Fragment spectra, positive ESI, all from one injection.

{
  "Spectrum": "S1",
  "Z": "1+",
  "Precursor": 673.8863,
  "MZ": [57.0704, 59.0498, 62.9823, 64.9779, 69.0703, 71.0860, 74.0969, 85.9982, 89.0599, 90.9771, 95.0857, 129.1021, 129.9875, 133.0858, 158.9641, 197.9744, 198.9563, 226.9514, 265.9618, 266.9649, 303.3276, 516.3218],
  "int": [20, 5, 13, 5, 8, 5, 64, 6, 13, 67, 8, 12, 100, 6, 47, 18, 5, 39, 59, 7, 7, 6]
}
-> Reads as inorganic or metal-containing ion. A better scan would help confirm this. (p = 0.78). Eluted at 11.9 min.

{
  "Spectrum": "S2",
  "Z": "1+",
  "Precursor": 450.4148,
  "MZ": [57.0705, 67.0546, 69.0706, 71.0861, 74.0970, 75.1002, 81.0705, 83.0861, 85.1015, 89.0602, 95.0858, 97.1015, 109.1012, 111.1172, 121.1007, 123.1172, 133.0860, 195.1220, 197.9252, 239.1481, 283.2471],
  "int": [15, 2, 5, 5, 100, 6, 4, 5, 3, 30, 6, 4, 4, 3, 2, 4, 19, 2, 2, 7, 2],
  "ion": ["C4H9+", "", "C5H9+", "C5H11+", "", "", "C6H9+", "C6H11+", "", "", "C7H11+", "", "", "", "", "C9H15+", "", "", "", "", ""]
}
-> Ion formula probably C25H56NO5+. (p = 0.66). Eluted at 11.9 min.

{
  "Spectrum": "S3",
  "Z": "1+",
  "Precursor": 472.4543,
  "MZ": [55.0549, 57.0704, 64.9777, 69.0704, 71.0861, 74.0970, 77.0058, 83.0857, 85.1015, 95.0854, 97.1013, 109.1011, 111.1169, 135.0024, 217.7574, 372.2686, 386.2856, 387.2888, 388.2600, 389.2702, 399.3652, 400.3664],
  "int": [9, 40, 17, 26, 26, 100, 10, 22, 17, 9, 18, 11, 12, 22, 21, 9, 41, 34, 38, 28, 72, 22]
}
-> Fragments with one fitting formula: 111.1169 C8H15+, 109.1011 C8H13+, 97.1013 C7H13+, 95.0854 C7H11+, 85.1015 C6H13+, 83.0857 C6H11+, 74.0970 C4H12N+, 71.0861 C5H11+, 69.0704 C5H9+, 57.0704 C4H9+. No formula scored well. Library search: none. Eluted at 11.9 min.

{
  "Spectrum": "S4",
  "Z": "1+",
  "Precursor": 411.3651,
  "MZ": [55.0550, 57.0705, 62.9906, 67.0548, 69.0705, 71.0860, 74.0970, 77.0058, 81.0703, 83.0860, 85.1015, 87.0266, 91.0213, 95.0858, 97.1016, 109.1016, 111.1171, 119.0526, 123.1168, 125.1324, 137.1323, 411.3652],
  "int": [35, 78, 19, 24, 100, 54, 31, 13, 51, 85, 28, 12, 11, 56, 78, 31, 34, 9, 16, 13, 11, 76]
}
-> Fragments with one fitting formula: 125.1324 C9H17+, 123.1168 C9H15+, 111.1171 C8H15+, 109.1016 C8H13+, 97.1016 C7H13+, 95.0858 C7H11+, 85.1015 C6H13+, 83.0860 C6H11+, 81.0703 C6H9+, 74.0970 C4H12N+, 71.0860 C5H11+, 69.0705 C5H9+, 67.0548 C5H7+. No formula scored well. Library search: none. Eluted at 11.9 min.

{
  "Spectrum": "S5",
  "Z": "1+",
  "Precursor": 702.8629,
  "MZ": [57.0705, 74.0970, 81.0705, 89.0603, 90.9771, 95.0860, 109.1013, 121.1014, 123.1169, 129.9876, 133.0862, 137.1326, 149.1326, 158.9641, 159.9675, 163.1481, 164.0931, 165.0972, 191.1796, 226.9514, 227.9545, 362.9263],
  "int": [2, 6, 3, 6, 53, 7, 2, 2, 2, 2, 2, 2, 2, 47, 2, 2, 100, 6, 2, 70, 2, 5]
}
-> Fragments with one fitting formula: 164.0931 C7H10N5+, 95.0860 C7H11+, 89.0603 C4H9O2+, 74.0970 C4H12N+. No formula scored well. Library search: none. Eluted at 11.9 min.

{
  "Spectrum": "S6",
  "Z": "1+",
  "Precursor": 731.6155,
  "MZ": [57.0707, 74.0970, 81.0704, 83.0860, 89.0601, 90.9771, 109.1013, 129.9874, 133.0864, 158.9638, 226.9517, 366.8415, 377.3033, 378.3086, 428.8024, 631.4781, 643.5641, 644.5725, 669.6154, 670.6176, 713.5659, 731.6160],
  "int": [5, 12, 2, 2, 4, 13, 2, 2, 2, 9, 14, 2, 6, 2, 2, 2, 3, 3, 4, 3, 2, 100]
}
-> Ion formula probably C44H84NaO6+. The call may need more than this one scan. Eluted at 11.9 min.

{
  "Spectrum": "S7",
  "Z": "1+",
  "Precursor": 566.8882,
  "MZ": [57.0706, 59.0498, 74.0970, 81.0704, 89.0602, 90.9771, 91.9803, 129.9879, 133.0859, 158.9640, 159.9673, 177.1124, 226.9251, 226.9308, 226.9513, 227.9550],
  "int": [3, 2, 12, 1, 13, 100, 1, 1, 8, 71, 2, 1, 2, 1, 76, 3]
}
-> Reads as inorganic or metal-containing ion. (p = 0.80). Eluted at 11.9 min.

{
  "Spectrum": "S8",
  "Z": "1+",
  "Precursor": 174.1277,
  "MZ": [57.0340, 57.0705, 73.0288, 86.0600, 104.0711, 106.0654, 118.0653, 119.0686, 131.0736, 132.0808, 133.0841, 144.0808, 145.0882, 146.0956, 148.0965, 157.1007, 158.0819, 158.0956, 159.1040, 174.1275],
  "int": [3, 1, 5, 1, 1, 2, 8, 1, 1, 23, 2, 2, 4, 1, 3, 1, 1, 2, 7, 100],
  "ion": ["", "C4H9+ (C8H7N lost)", "", "", "", "C7H8N+ (C5H8 lost)", "C8H8N+ (C4H8 lost)", "", "", "C9H10N+ (C3H6 lost)", "", "C10H10N+ (C2H6 lost)", "C10H11N+•", "", "", "C12H13+ (NH3 lost)", "", "", "C11H13N+•", "precursor"]
}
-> C12H16N+; most likely C12H15N as [M+H]+. No structure assigned. A better scan would help confirm this. (p = 0.87). Eluted at 11.9 min.
Structure candidates for C12H15N [M+H]+, most likely first: 2,2,4-Trimethyl-1,2-dihydroquinoline, CC1=CC(C)(C)Nc2ccccc21 (39%) | not listed (61%)

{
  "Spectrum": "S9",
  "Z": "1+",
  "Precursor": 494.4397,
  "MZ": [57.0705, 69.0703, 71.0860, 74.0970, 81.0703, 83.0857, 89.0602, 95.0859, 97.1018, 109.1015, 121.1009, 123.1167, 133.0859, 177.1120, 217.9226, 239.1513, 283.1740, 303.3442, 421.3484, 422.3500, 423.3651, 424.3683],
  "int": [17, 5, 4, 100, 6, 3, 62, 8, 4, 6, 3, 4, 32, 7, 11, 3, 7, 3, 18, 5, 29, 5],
  "ion": ["C4H9+", "C5H9+", "C5H11+", "", "C6H9+", "", "", "C7H11+", "C7H13+", "C8H13+", "", "C9H15+", "", "", "", "", "", "", "", "", "", ""]
}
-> Ion formula probably C27H60NO6+. A better scan would help confirm this. (p = 0.77). Eluted at 11.9 min.

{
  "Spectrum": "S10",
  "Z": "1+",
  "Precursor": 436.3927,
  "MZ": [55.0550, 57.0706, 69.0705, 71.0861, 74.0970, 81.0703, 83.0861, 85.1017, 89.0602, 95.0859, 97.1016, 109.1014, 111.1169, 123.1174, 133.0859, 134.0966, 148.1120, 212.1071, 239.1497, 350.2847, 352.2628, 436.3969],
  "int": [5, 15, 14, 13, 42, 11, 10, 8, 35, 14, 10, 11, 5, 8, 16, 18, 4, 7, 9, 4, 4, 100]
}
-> Fragments with one fitting formula: 134.0966 C9H12N+, 133.0859 C6H13O3+, 123.1174 C9H15+, 111.1169 C8H15+, 109.1014 C8H13+, 97.1016 C7H13+, 95.0859 C7H11+, 89.0602 C4H9O2+, 85.1017 C6H13+, 83.0861 C6H11+, 81.0703 C6H9+, 74.0970 C4H12N+, 71.0861 C5H11+, 69.0705 C5H9+. Often a marker: 133.0859 (polyethylene glycol unit), 89.0602 (polyethylene glycol unit); isomers are possible. No formula scored well. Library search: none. Eluted at 11.9 min.

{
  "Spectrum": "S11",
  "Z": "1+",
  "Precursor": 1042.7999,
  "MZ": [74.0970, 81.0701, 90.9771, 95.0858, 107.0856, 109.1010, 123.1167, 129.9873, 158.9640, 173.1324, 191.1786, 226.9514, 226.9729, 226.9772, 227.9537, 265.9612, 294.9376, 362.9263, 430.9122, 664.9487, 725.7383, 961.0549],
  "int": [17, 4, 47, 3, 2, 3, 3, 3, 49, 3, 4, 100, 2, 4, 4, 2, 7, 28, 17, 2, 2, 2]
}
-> Likely salt cluster ion: C15H11O26F6Na14+. (p = 0.90). Eluted at 11.9 min.

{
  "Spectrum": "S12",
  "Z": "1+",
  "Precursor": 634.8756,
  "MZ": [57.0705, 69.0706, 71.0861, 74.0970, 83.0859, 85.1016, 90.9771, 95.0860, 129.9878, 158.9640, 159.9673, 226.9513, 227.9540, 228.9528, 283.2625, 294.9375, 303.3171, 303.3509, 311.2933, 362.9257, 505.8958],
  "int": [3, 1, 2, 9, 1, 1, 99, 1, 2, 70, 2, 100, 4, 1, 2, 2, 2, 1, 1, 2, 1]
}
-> Reads as inorganic or metal-containing ion. (p = 0.80). Eluted at 11.9 min.

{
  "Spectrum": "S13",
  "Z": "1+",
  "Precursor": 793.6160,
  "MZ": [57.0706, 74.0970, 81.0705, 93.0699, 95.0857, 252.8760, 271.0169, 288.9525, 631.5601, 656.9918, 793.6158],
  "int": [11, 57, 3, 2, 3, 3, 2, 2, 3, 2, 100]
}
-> Fragments with one fitting formula: 95.0857 C7H11+, 81.0705 C6H9+, 74.0970 C4H12N+. No formula scored well. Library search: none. Eluted at 11.9 min.

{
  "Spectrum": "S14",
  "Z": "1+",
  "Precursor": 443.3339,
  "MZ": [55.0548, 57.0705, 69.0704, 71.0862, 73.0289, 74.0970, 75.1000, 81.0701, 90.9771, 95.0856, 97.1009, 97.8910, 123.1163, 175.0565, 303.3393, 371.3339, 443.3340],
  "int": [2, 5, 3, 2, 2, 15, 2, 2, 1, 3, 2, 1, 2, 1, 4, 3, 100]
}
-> The ion is C23H48NaO6+. This ion alone may not settle the call. Eluted at 11.9 min.

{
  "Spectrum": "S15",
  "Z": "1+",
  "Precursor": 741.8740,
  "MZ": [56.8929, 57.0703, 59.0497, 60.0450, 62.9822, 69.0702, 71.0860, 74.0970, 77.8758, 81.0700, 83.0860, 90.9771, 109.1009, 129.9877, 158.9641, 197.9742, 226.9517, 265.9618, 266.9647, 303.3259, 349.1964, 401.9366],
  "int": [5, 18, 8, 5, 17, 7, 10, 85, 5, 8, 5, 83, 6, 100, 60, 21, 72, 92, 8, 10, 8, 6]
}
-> Fragments with one fitting formula: 83.0860 C6H11+, 81.0700 C6H9+, 74.0970 C4H12N+, 71.0860 C5H11+, 69.0702 C5H9+, 60.0450 C2H6NO+, 59.0497 C3H7O+, 57.0703 C4H9+. No formula scored well. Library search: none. Eluted at 12.0 min.

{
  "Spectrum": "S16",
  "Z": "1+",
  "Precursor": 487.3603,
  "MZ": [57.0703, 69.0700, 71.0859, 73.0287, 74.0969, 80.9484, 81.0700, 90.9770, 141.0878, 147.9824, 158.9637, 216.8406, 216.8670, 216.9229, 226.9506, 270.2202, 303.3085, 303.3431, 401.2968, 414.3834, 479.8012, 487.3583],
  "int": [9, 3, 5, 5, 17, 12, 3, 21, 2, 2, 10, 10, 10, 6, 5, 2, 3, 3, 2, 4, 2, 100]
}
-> Fragments with one fitting formula: 81.0700 C6H9+, 74.0969 C4H12N+, 73.0287 C3H5O2+, 71.0859 C5H11+, 69.0700 C5H9+, 57.0703 C4H9+. No formula scored well. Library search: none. Eluted at 12.0 min.

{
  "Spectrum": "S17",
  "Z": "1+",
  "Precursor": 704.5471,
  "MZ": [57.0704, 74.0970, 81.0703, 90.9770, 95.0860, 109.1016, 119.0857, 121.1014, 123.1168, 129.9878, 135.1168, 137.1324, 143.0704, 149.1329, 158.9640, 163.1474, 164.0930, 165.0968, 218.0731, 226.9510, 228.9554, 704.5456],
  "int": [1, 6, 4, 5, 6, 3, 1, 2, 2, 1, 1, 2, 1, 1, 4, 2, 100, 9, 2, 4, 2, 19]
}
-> Fragments with one fitting formula: 95.0860 C7H11+, 74.0970 C4H12N+. No formula scored well. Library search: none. Eluted at 12.0 min.

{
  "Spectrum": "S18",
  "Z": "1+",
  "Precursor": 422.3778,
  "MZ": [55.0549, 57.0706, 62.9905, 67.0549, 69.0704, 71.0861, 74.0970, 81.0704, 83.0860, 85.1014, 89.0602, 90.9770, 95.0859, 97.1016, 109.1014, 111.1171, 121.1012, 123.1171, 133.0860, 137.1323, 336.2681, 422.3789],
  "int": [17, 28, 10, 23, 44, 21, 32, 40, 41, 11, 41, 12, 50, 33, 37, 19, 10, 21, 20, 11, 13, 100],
  "ion": ["C4H7+", "C4H9+", "", "C5H7+", "C5H9+", "C5H11+", "C4H12N+", "C6H9+", "C6H11+", "C6H13+", "", "", "C7H11+", "C7H13+", "C8H13+", "C8H15+", "C9H13+", "C9H15+", "", "C10H17+", "", "precursor"]
}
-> The ion is C30H48N+. A better scan would help confirm this. (p = 0.97). Eluted at 12.0 min.

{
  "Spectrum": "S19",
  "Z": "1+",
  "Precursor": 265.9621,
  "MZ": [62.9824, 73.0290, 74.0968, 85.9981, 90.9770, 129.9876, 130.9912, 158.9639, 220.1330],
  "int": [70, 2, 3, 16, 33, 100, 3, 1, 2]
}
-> Reads as inorganic or metal-containing ion. (p = 0.80). Eluted at 12.0 min.

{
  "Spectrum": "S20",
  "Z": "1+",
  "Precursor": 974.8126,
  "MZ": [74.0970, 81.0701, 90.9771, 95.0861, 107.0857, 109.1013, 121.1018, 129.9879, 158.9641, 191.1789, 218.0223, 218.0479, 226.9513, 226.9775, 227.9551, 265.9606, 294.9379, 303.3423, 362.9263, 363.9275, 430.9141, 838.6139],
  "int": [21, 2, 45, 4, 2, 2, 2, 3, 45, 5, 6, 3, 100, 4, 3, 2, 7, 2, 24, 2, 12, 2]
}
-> Likely salt cluster ion: C14H10O24F6Na13+. (p = 0.88). Eluted at 12.0 min.

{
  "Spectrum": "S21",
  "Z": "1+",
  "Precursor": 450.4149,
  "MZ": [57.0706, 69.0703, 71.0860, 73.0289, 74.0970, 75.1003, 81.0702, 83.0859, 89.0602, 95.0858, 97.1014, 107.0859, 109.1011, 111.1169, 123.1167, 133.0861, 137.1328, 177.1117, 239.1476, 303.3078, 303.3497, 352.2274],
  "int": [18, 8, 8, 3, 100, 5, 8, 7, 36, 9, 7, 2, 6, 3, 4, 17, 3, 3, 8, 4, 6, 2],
  "ion": ["C4H9+", "C5H9+", "C5H11+", "", "", "", "C6H9+", "C6H11+", "", "C7H11+", "C7H13+", "", "C8H13+", "", "C9H15+", "", "", "", "", "", "", ""]
}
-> Ion formula probably C25H56NO5+. (p = 0.66). Eluted at 12.0 min.

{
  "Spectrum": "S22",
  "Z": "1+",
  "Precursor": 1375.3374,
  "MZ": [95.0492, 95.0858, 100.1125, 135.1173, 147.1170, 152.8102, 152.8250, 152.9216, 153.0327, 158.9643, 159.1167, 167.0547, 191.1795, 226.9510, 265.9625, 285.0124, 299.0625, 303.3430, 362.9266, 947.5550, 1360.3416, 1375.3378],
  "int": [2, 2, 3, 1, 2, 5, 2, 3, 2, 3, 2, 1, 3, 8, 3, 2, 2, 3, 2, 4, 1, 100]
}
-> Fragments with one fitting formula: 147.1170 C11H15+, 135.1173 C10H15+, 100.1125 C6H14N+, 95.0858 C7H11+, 95.0492 C6H7O+. No formula scored well. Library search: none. Eluted at 12.0 min.

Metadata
Source given for the study: environmental samples
Acquired on: Q Exactive HF
Preparation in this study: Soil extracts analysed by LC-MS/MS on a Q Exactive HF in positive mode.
Material: forest soil
Setting: forest
Method: positive mode LC-MS/MS, Q Exactive HF
Title: Tuebingen Forest Soil Meta-Metabolome
